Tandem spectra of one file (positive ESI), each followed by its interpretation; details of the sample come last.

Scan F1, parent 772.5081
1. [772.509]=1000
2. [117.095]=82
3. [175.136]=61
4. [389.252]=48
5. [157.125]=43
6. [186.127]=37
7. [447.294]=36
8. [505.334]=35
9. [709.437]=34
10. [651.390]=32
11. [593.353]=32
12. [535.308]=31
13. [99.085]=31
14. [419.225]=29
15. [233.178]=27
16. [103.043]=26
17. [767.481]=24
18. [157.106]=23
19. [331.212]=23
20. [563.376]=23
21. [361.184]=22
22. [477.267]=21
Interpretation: Formula: undetermined. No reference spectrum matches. Elutes at 8.7 min.

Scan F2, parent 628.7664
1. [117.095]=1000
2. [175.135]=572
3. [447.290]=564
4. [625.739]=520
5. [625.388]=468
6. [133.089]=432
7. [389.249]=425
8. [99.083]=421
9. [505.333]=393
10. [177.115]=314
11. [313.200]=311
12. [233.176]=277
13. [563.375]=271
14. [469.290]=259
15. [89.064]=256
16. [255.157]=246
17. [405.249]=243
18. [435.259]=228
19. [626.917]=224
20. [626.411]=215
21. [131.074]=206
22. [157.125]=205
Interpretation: Formula: undetermined. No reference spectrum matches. Elutes at 9.0 min.

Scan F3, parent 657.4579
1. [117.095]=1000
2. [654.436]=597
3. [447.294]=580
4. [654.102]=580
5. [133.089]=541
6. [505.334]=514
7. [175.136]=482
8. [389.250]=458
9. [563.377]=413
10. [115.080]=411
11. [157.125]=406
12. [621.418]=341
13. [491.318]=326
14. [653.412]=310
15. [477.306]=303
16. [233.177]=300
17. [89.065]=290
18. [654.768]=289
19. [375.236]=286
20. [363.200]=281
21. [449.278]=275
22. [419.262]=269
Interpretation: Best ion formula, uncertain: C34H66NaO10+. The call may need more than this one scan. Much of the strong signal is not assigned to this ion. Elutes at 9.5 min.

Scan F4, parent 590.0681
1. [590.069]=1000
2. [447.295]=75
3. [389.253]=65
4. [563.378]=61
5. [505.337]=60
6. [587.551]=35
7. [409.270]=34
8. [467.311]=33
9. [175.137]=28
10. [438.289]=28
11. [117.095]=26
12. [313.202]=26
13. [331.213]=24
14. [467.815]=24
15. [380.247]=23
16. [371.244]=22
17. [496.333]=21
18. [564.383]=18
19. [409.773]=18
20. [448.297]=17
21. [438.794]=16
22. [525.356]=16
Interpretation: Reads as inorganic or metal-containing ion. This scan alone may not settle the call. Elutes at 10.0 min.

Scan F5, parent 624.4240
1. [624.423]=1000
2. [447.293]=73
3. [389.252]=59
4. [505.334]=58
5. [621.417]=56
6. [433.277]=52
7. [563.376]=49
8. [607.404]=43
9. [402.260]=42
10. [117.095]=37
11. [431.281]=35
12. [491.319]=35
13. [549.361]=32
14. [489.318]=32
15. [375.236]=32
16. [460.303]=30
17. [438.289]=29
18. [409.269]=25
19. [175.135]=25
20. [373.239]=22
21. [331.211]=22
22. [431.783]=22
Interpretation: Precursor loses NH3 to 607.404. Candidate ion formulas, none certain: C31H63NO9P+ (84% of fragment height). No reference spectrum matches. Elutes at 10.1 min.

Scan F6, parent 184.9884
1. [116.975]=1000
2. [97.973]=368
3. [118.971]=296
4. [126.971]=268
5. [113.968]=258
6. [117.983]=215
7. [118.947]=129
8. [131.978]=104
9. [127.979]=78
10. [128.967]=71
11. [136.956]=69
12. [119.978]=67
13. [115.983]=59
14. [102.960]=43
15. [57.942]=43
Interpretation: Reads as inorganic or metal-containing ion. Elutes at 12.4 min.

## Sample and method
Sample origin: Mus musculus
Acquired on: impact
Treatment: Trypanosoma cruzi infection (CL+Luc)
Extract: 50% methanol
Infection phase: post
Method: LC-MS C18 positive ESI, maXis Impact
Latitude and longitude as deposited: 32.84 N, 117.26 W
Time: day 10 post-infection
Health: Chagas disease (infected)
Material: feces
Accession: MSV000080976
